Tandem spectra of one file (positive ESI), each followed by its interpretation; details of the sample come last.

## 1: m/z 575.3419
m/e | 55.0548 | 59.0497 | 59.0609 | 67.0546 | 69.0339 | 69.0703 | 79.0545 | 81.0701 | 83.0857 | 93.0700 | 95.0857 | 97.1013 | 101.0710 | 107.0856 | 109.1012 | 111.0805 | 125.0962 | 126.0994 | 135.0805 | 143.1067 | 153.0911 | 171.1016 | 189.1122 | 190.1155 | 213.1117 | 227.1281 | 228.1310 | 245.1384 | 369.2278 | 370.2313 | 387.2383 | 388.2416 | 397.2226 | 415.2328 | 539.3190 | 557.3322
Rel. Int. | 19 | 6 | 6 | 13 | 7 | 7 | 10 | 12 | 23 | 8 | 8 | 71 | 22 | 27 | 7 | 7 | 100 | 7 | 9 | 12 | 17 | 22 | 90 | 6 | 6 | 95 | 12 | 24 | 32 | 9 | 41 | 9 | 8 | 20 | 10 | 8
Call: Ion formula probably C29H51O11+. Elutes at 3.6 min.
Annotated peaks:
557.3322: C29H49O10+ (loss of H2O)
539.3190: C29H47O9+ (loss of 2 H2O)
415.2328: C21H35O8+ (loss of C8H16O3)
397.2226: C21H33O7+ (loss of C8H18O4)
387.2383: C20H35O7+ (loss of C9H16O4)
369.2278: C20H33O6+
245.1384: C12H21O5+
227.1281: C12H19O4+
213.1117: C11H17O4+
189.1122: C9H17O4+
171.1016: C9H15O3+
153.0911: C9H13O2+
143.1067: C8H15O2+
135.0805: C9H11O+
125.0962: C8H13O+
111.0805: C7H11O+
109.1012: C8H13+
107.0856: C8H11+
97.1013: C7H13+
95.0857: C7H11+
93.0700: C7H9+
83.0857: C6H11+
81.0701: C6H9+
79.0545: C6H7+
69.0703: C5H9+
69.0339: C4H5O+
67.0546: C5H7+
59.0497: C3H7O+
55.0548: C4H7+

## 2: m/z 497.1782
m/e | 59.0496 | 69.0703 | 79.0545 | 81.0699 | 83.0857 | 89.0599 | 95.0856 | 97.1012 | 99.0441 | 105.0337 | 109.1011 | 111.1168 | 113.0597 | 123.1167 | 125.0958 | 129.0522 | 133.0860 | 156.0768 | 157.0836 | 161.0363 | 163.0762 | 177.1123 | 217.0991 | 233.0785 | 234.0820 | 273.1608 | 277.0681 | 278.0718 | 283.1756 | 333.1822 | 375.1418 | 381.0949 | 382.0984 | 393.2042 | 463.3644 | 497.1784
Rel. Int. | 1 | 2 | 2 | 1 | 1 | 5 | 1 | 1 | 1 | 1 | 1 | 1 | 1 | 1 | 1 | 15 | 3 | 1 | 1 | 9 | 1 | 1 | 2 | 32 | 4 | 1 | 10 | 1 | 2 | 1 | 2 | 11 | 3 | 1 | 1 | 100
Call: Likely formula C25H30O9 ([M+Na]+, ion C25H30NaO9+). This scan alone may not settle the call. Elutes at 3.6 min.
Annotated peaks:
497.1784: C25H30NaO9+ precursor
381.0949: C19H18NaO7+ (loss of C6H12O2)
375.1418: C18H24NaO7+ (loss of C7H6O2)
277.0681: C12H14NaO6+
233.0785: C11H14NaO4+
163.0762: C10H11O2+
133.0860: C6H13O3+
129.0522: C4H10NaO3+
105.0337: C7H5O+
89.0599: C4H9O2+
79.0545: C6H7+
69.0703: C5H9+

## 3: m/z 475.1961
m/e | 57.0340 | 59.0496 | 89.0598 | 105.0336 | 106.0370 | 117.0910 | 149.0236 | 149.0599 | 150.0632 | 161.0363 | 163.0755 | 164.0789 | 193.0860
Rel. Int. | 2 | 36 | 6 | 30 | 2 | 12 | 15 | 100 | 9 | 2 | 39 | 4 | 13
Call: Ion formula probably C25H31O9+. This scan alone may not settle the call. Elutes at 3.6 min.
Annotated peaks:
193.0860: C11H13O3+
163.0755: C10H11O2+
149.0599: C9H9O2+
149.0236: C8H5O3+
117.0910: C6H13O2+
105.0336: C7H5O+
89.0598: C4H9O2+
59.0496: C3H7O+
Structure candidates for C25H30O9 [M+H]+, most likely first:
0.10 O=C(OCCOCCOCCOCCOCCOC(=O)c1ccccc1)C(=O)c1ccccc1
0.90 something else

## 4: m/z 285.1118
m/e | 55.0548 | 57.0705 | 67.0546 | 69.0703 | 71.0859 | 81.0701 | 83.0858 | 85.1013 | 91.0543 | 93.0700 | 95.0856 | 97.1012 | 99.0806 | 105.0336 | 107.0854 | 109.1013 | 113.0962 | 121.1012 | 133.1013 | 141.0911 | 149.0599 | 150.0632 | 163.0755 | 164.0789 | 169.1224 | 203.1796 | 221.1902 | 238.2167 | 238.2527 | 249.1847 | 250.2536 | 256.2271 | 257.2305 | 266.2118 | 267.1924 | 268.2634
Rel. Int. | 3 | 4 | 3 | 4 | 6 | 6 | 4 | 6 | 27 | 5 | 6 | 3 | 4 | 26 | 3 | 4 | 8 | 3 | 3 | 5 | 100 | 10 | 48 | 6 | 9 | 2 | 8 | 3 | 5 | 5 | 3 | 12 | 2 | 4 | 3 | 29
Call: [M+H]+ of C17H16O4; best candidate, uncertain: 2-(2-phenylacetyl)oxyethyl benzoate, O=C(Cc1ccccc1)OCCOC(=O)c1ccccc1. Likely class: Benzene and substituted derivatives. Elutes at 3.6 min.
Annotated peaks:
163.0755: C10H11O2+ (loss of C7H6O2)
149.0599: C9H9O2+ (loss of C8H8O2)
105.0336: C7H5O+ (loss of C10H12O3)
95.0856: C7H11+ (loss of C10H6O4)
93.0700: C7H9+ (loss of C10H8O4)
91.0543: C7H7+ (loss of C10H10O4)
81.0701: C6H9+
71.0859: C5H11+
69.0703: C5H9+
57.0705: C4H9+
Structure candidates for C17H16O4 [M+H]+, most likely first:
0.51 2-(2-phenylacetyl)oxyethyl benzoate, O=C(Cc1ccccc1)OCCOC(=O)c1ccccc1
0.49 something else

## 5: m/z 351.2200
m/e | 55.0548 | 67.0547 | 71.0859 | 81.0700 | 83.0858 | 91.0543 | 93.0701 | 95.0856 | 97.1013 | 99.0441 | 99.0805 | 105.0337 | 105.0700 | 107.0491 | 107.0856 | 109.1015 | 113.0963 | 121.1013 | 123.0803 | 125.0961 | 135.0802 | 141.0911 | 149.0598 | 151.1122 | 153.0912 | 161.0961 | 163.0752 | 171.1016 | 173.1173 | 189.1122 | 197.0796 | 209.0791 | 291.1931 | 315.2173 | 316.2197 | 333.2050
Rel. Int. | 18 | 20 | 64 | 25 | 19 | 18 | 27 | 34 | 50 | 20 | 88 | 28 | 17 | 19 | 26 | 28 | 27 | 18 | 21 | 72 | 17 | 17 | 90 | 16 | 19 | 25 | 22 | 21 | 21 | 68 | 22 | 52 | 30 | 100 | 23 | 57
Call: By mass alone: 151.1122 C10H15O+, 121.1013 C9H13+, 113.0963 C7H13O+, 109.1015 C8H13+, 107.0856 C8H11+, 105.0700 C8H9+, 97.1013 C7H13+, 95.0856 C7H11+, 93.0701 C7H9+, 91.0543 C7H7+, 83.0858 C6H11+, 81.0700 C6H9+, 71.0859 C5H11+, 67.0547 C5H7+, 55.0548 C4H7+. Possible markers: 91.0543 (benzyl or tropylium). Ranked ion formulas (unconfirmed): C17H35O5S+, score 0.38. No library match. Elutes at 3.6 min.

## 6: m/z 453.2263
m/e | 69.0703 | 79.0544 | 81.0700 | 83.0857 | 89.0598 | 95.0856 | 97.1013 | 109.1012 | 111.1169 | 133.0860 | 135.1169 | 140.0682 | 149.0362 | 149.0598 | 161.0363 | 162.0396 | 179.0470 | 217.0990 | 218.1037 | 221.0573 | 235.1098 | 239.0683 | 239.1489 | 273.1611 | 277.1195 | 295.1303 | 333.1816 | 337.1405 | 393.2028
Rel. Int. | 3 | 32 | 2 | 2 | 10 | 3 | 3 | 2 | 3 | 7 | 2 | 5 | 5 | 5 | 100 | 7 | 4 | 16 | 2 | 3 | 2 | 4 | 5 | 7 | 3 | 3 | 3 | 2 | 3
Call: By mass alone: 89.0598 C4H9O2+, 79.0544 C6H7+. Formula: undetermined. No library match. Elutes at 3.6 min.

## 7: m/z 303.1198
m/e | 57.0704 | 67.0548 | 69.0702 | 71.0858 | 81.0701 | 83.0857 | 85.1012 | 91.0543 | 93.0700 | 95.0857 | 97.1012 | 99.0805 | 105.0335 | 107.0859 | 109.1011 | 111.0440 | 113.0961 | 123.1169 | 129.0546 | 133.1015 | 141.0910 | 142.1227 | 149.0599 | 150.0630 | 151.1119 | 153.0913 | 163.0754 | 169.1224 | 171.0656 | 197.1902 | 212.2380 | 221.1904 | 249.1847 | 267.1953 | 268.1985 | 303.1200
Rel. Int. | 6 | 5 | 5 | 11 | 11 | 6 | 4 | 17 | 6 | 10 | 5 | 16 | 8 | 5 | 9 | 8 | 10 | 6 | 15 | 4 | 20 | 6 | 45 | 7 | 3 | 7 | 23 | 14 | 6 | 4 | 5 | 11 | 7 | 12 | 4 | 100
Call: Ion formula probably C15H20NaO5+. Elutes at 3.6 min.
Annotated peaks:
303.1200: C15H20NaO5+ precursor
171.0656: C8H11O4+ (loss of C7H9NaO)
169.1224: C10H17O2+ (loss of C5H3NaO3)
163.0754: C10H11O2+ (loss of C5H9NaO3)
153.0913: C9H13O2+ (loss of C6H7NaO3)
151.1119: C10H15O+ (loss of C5H5NaO4)
149.0599: C9H9O2+ (loss of C6H11NaO3)
141.0910: C8H13O2+ (loss of C7H7NaO3)
133.1015: C10H13+ (loss of C5H7NaO5)
129.0546: C6H9O3+ (loss of C9H11NaO2)
123.1169: C9H15+ (loss of C6H5NaO5)
113.0961: C7H13O+ (loss of C8H7NaO4)
111.0440: C6H7O2+ (loss of C9H13NaO3)
109.1011: C8H13+ (loss of C7H7NaO5)
107.0859: C8H11+ (loss of C7H9NaO5)
105.0335: C7H5O+ (loss of C8H15NaO4)
99.0805: C6H11O+
97.1012: C7H13+
95.0857: C7H11+
93.0700: C7H9+
91.0543: C7H7+
85.1012: C6H13+
83.0857: C6H11+
81.0701: C6H9+
71.0858: C5H11+
69.0702: C5H9+
67.0548: C5H7+
57.0704: C4H9+

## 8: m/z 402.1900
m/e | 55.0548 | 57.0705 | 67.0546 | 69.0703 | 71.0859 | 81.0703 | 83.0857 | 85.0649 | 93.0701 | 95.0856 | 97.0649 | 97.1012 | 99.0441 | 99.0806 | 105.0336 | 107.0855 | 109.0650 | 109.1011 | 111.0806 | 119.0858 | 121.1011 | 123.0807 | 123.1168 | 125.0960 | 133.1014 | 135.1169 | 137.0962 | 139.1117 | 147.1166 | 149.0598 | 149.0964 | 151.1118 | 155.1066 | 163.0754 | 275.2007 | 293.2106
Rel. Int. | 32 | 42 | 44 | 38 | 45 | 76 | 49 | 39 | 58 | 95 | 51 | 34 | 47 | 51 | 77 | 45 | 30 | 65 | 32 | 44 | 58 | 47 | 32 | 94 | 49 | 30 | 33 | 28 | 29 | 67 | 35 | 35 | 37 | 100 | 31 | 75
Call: Ion formula probably C22H28NO6+. This ion alone may not settle the call. Elutes at 3.6 min.
Annotated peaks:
163.0754: C10H11O2+
155.1066: C9H15O2+
151.1118: C10H15O+
149.0964: C10H13O+
149.0598: C9H9O2+
147.1166: C11H15+
139.1117: C9H15O+
137.0962: C9H13O+
135.1169: C10H15+
133.1014: C10H13+
125.0960: C8H13O+
123.1168: C9H15+
123.0807: C8H11O+
121.1011: C9H13+
119.0858: C9H11+
111.0806: C7H11O+
109.1011: C8H13+
109.0650: C7H9O+
107.0855: C8H11+
105.0336: C7H5O+
99.0806: C6H11O+
99.0441: C5H7O2+
97.1012: C7H13+
97.0649: C6H9O+
95.0856: C7H11+
93.0701: C7H9+
85.0649: C5H9O+
83.0857: C6H11+
81.0703: C6H9+
71.0859: C5H11+
69.0703: C5H9+
67.0546: C5H7+
57.0705: C4H9+
55.0548: C4H7+

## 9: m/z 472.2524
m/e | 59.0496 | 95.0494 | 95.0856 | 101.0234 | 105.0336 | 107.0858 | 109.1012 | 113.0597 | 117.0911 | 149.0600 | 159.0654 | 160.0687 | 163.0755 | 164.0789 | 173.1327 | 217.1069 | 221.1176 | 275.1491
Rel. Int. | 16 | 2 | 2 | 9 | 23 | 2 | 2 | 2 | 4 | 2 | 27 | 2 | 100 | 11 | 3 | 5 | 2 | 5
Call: By mass alone: 101.0234 C4H5O3+, 59.0496 C3H7O+. Ranked ion formulas (unconfirmed): C23H38NO9+, score 0.18. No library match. Elutes at 3.6 min.

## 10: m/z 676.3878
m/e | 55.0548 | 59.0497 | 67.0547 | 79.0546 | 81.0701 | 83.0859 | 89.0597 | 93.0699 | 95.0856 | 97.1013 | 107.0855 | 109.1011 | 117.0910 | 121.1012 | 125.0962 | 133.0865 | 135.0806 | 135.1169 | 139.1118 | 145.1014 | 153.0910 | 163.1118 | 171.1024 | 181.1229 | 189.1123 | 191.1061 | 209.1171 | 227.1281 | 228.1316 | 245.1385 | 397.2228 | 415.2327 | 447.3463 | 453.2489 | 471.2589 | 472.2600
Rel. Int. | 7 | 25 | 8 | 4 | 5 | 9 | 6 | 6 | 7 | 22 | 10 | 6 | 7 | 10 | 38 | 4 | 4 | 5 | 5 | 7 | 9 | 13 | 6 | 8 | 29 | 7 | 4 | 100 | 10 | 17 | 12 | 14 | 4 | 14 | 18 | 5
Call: By mass alone: 171.1024 C9H15O3+, 145.1014 C11H13+, 121.1012 C9H13+, 109.1011 C8H13+, 107.0855 C8H11+, 97.1013 C7H13+, 95.0856 C7H11+, 93.0699 C7H9+, 89.0597 C4H9O2+, 83.0859 C6H11+, 81.0701 C6H9+, 67.0547 C5H7+, 59.0497 C3H7O+, 55.0548 C4H7+. Ranked ion formulas (unconfirmed): C33H58NO13+, score 0.16. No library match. Elutes at 3.6 min.

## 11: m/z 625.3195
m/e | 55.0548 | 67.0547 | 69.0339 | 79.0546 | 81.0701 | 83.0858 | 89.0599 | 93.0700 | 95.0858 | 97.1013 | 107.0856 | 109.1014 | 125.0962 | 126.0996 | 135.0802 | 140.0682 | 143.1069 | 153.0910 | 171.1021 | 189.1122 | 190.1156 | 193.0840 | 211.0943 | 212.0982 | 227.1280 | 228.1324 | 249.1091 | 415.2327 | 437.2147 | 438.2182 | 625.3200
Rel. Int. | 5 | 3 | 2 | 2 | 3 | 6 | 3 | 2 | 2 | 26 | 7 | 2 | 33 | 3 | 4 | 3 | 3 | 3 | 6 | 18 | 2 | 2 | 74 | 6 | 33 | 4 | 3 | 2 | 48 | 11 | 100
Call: Ion formula probably C30H50NaO12+. Elutes at 3.6 min.
Annotated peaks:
625.3200: C30H50NaO12+ precursor
437.2147: C21H34NaO8+ (loss of C9H16O4)
249.1091: C12H18NaO4+
227.1280: C12H19O4+
211.0943: C9H16NaO4+
189.1122: C9H17O4+
171.1021: C9H15O3+
153.0910: C9H13O2+
135.0802: C9H11O+
125.0962: C8H13O+
107.0856: C8H11+
97.1013: C7H13+
83.0858: C6H11+
55.0548: C4H7+

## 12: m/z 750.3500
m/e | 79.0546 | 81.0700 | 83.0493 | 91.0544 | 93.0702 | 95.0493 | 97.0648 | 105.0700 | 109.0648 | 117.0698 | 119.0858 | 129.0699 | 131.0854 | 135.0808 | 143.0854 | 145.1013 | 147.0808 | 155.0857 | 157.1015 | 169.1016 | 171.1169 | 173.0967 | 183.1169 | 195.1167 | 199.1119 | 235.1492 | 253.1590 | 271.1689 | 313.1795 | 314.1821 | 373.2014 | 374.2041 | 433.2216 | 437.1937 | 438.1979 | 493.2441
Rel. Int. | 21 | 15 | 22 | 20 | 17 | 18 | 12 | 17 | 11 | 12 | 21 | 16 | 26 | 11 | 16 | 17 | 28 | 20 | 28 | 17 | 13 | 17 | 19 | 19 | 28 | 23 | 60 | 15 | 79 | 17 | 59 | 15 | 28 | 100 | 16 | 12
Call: Ion formula probably C34H56NO17+. This scan alone may not settle the call. Elutes at 3.7 min.
Annotated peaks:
493.2441: C26H37O9+
433.2216: C24H33O7+
373.2014: C22H29O5+
313.1795: C20H25O3+
271.1689: C18H23O2+
253.1590: C18H21O+
235.1492: C18H19+
199.1119: C14H15O+
195.1167: C15H15+
183.1169: C14H15+
173.0967: C12H13O+
171.1169: C13H15+
169.1016: C13H13+
157.1015: C12H13+
155.0857: C12H11+
147.0808: C10H11O+
145.1013: C11H13+
143.0854: C11H11+
135.0808: C9H11O+
131.0854: C10H11+
129.0699: C10H9+
119.0858: C9H11+
117.0698: C9H9+
109.0648: C7H9O+
105.0700: C8H9+
97.0648: C6H9O+
95.0493: C6H7O+
93.0702: C7H9+
91.0544: C7H7+
83.0493: C5H7O+
81.0700: C6H9+
79.0546: C6H7+

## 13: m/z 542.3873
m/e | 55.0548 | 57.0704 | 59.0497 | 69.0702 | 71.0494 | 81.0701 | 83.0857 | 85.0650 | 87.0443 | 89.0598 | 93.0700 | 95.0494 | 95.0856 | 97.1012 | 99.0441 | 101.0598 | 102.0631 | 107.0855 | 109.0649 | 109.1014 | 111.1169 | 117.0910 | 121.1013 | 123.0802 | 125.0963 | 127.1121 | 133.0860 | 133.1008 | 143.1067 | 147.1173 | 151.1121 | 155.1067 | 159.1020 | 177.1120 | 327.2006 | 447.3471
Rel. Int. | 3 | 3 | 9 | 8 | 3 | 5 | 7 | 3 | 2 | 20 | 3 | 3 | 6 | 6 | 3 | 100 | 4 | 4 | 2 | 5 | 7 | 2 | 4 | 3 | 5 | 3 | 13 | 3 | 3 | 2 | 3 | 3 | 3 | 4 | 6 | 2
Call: By mass alone: 125.0963 C8H13O+, 111.1169 C8H15+, 109.1014 C8H13+, 101.0598 C5H9O2+, 97.1012 C7H13+, 95.0856 C7H11+, 89.0598 C4H9O2+, 83.0857 C6H11+, 69.0702 C5H9+, 59.0497 C3H7O+. Possible markers: 89.0598 (polyethylene glycol unit). Formula: undetermined. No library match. Elutes at 3.7 min.

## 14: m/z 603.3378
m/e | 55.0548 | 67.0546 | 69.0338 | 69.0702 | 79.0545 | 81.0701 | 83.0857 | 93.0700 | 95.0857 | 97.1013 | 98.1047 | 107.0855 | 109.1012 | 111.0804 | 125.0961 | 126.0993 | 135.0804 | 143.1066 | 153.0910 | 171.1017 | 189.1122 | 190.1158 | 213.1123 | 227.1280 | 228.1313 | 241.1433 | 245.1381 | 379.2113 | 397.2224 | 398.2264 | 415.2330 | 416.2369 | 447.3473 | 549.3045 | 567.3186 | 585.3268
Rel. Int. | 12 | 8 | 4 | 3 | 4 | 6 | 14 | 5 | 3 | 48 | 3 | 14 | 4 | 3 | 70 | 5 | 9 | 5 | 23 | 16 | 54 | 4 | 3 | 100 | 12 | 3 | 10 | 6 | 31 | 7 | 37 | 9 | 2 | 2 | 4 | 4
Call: Ion formula probably C30H51O12+. Elutes at 3.7 min.
Annotated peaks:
415.2330: C21H35O8+ (loss of C9H16O4)
397.2224: C21H33O7+
379.2113: C21H31O6+
245.1381: C12H21O5+
227.1280: C12H19O4+
189.1122: C9H17O4+
171.1017: C9H15O3+
153.0910: C9H13O2+
143.1066: C8H15O2+
135.0804: C9H11O+
125.0961: C8H13O+
107.0855: C8H11+
97.1013: C7H13+
93.0700: C7H9+
83.0857: C6H11+
81.0701: C6H9+
79.0545: C6H7+
67.0546: C5H7+
55.0548: C4H7+

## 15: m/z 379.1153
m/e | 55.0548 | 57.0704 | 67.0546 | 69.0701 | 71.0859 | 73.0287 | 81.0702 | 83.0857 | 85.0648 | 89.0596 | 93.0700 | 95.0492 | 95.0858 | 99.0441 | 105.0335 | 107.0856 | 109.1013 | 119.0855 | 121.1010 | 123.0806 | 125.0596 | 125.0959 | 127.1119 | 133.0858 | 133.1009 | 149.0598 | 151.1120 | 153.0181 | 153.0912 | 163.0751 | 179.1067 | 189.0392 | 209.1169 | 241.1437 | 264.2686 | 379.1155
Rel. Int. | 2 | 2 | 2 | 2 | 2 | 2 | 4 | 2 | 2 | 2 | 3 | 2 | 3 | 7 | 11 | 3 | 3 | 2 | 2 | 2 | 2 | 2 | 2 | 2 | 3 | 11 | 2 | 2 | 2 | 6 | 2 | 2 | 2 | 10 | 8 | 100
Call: Ion formula probably C20H20NaO6+. Elutes at 3.7 min.
Annotated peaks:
379.1155: C20H20NaO6+ precursor
209.1169: C12H17O3+ (loss of C8H3NaO3)
189.0392: C7H9O6+ (loss of C13H11Na)
179.1067: C11H15O2+
163.0751: C10H11O2+
153.0912: C9H13O2+
153.0181: C7H5O4+
151.1120: C10H15O+
149.0598: C9H9O2+
133.1009: C10H13+
133.0858: C6H13O3+
127.1119: C8H15O+
125.0959: C8H13O+
125.0596: C7H9O2+
123.0806: C8H11O+
121.1010: C9H13+
119.0855: C9H11+
109.1013: C8H13+
107.0856: C8H11+
105.0335: C7H5O+
99.0441: C5H7O2+
95.0858: C7H11+
95.0492: C6H7O+
93.0700: C7H9+
89.0596: C4H9O2+
85.0648: C5H9O+
83.0857: C6H11+
81.0702: C6H9+
73.0287: C3H5O2+
71.0859: C5H11+
69.0701: C5H9+
67.0546: C5H7+
57.0704: C4H9+
55.0548: C4H7+

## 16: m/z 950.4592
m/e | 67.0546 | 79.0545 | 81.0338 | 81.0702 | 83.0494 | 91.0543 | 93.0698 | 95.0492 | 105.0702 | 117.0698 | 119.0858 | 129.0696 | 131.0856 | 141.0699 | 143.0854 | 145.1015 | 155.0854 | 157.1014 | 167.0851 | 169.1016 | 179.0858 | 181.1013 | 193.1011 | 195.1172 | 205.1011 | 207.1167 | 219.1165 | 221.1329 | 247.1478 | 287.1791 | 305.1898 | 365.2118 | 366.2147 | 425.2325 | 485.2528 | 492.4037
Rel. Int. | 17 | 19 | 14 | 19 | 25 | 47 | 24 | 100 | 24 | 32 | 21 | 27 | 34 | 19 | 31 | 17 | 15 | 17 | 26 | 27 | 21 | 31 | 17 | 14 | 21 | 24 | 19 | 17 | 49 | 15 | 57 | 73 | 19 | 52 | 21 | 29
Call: By mass alone: 169.1016 C13H13+, 157.1014 C12H13+, 155.0854 C12H11+, 145.1015 C11H13+, 143.0854 C11H11+, 141.0699 C11H9+, 131.0856 C10H11+, 129.0696 C10H9+, 119.0858 C9H11+, 117.0698 C9H9+, 105.0702 C8H9+, 93.0698 C7H9+, 91.0543 C7H7+, 83.0494 C5H7O+, 81.0702 C6H9+, 81.0338 C5H5O+, 79.0545 C6H7+, 67.0546 C5H7+. Possible markers: 91.0543 (benzyl or tropylium). Formula: undetermined. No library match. Elutes at 3.7 min.

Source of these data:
Sample origin: Homo sapiens
Mass spectrometer: Q Exactive
Sample metadata: extract: ethanol-water (9:1); method: C18 reverse phase, positive ESI, Q Exactive; time: day 2; material: feces
